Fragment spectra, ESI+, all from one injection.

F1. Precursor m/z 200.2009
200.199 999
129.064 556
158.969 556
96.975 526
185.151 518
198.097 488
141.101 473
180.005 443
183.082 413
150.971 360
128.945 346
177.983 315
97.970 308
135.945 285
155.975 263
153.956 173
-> Ion formula probably C12H26NO+. Some main peaks are unassigned, so the spectrum may be mixed. Eluted at 5.8 min.

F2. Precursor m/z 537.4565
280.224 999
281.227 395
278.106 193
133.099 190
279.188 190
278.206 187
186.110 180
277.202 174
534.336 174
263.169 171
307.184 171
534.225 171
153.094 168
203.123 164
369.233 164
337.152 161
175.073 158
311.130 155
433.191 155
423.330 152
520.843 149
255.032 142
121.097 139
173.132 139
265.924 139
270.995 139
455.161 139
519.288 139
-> Composition C30H62N2NaO4+; not identified further. Another ion of the same compound would help confirm this. Eluted at 5.7 min.

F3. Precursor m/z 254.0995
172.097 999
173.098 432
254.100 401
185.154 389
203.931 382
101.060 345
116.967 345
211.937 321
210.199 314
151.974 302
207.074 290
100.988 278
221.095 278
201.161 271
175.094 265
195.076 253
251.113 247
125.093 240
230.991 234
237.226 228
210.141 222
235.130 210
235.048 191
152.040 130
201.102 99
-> Ion formula probably C10H17NNaO5+. Another ion of the same compound would help confirm this. Some main peaks are unassigned, so the spectrum may be mixed. Eluted at 5.5 min.

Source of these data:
Source: Homo sapiens
Acquired on: maXis
Material: skin swab, Arm
Clinical group: healthy
Time: week 0
Method: C18 positive ESI, maXis Q-TOF
Treatment: personal products before study
Dataset: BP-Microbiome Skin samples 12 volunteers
